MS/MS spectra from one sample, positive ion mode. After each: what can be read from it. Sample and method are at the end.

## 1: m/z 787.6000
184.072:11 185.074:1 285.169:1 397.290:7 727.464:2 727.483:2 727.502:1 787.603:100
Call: Best ion formula, uncertain: C44H85NO8P+. What was isolated is the M+1 isotope of that ion. Retention 776 s.

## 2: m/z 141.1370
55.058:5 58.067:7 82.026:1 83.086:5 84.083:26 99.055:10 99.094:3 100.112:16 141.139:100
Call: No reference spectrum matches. No formula scored well. Fragments with one fitting formula: 100.112 C6H14N+, 83.086 C6H11+. Retention 792 s.

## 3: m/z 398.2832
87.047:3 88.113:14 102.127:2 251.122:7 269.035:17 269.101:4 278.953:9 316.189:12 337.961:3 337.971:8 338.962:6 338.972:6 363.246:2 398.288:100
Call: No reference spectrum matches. No formula scored well. Losses from the precursor: H2O + NH3 to 363.246. Fragments with one fitting formula: 102.127 C6H16N+, 88.113 C5H14N+. Retention 912 s.

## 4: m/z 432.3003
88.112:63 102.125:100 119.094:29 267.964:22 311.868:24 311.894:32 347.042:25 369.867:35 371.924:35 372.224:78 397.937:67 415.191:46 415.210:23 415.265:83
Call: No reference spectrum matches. No formula scored well. Fragments with one fitting formula: 88.112 C5H14N+. Retention 919 s.

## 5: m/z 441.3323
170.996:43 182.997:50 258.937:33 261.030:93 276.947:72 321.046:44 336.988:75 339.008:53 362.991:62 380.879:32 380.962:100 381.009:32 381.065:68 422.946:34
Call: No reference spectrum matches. No formula scored well. Retention 920 s.

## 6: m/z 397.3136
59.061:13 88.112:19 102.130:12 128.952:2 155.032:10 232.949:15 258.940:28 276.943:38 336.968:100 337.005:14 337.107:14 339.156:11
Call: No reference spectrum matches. No formula scored well. Fragments with one fitting formula: 88.112 C5H14N+, 59.061 C2H7N2+. Retention 934 s.

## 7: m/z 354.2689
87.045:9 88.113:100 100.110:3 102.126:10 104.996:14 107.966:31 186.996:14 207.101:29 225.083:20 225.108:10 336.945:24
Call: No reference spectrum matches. No formula scored well. Fragments with one fitting formula: 88.113 C5H14N+, 87.045 C4H7O2+. Retention 976 s.

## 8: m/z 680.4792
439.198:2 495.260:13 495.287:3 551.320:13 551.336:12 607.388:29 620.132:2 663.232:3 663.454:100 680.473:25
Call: Likely Tris(2,4-di-tert-butylphenyl)phosphate, CC(C)(C)c1ccc(OP(=O)(Oc2ccc(C(C)(C)C)cc2C(C)(C)C)Oc2ccc(C(C)(C)C)cc2C(C)(C)C)c(C(C)(C)C)c1 (C42H63O4P, [M+NH4]+). Class: Organic phosphoric acids and derivatives. Retention 1028 s.
Candidates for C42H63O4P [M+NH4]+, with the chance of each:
  Tris(2,4-di-tert-butylphenyl)phosphate, CC(C)(C)c1ccc(OP(=O)(Oc2ccc(C(C)(C)C)cc2C(C)(C)C)Oc2ccc(C(C)(C)C)cc2C(C)(C)C)c(C(C)(C)C)c1 (0.72)
  tris(3,5-ditert-butylphenyl) phosphate, CC(C)(C)c1cc(OP(=O)(Oc2cc(C(C)(C)C)cc(C(C)(C)C)c2)Oc2cc(C(C)(C)C)cc(C(C)(C)C)c2)cc(C(C)(C)C)c1 (0.04)
  none of these (0.24)

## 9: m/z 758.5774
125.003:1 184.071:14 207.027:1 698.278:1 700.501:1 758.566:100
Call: Ion C41H81N3O7P+, likely [M+NH4]+ of C41H77N2O7P; structure open. Retention 1029 s.

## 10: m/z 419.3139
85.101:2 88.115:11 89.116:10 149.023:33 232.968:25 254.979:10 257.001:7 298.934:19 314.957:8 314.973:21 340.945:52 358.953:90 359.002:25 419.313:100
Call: Best ion formula, uncertain: C26H43O4+. This spectrum alone may not be enough to confirm it. Retention 1039 s.

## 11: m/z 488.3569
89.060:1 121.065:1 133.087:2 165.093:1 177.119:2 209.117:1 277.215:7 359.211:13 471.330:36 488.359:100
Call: [M+NH4]+ of C26H46O7; a weak lead is CC(C)(C)CC(C)(C)c1ccc(OCCOCCOCCOCCOCCOCCO)cc1 or something close to it. Class: Benzene and substituted derivatives. Retention 1075 s.
Candidates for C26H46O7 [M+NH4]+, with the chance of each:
  CC(C)(C)CC(C)(C)c1ccc(OCCOCCOCCOCCOCCOCCO)cc1 (0.45)
  none of these (0.55)

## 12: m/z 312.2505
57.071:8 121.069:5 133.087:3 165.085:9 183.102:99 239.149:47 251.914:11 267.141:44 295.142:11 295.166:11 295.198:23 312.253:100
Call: Likely NP-40, CC(C)(C)CC(C)(C)c1ccc(OCCOCCO)cc1 (C18H30O3, [M+NH4]+). Retention 1079 s.

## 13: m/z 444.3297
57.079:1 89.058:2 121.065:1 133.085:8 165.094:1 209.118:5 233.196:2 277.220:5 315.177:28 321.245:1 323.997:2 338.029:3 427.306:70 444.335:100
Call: [M+NH4]+ of C24H42O6; a weak lead is CC(C)(C)CC(C)(C)c1ccc(OCCOCCOCCOCCOCCO)cc1 or something close to it. Class: Benzene and substituted derivatives. Retention 1115 s.
Candidates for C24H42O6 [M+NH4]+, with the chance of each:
  CC(C)(C)CC(C)(C)c1ccc(OCCOCCOCCOCCOCCO)cc1 (0.42)
  CCCCCC(C)(C)c1ccc(OCCOCCOCCOCCOCCO)cc1 (0.05)
  none of these (0.53)

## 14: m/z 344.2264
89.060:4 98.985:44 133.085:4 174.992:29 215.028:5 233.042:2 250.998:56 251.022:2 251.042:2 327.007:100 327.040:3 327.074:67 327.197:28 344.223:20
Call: Best ion formula, uncertain: C14H34NO8+. This spectrum alone may not be enough to confirm it. Much of the strong signal is not assigned to this ion. Retention 1117 s.

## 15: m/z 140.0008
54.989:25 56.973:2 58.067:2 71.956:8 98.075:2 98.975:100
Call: Reads as inorganic or metal-containing ion. Retention 1119 s.

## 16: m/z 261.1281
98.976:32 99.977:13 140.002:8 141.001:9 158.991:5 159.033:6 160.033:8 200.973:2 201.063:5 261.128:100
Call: Likely calcium adduct ion: CaC10H25N2OS+. Retention 1172 s.

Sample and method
Species: Rattus norvegicus
Treatment: rest (no exercise)
Material: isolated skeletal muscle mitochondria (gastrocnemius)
Method: positive mode
Strain: high capacity runner (HCR)
Study: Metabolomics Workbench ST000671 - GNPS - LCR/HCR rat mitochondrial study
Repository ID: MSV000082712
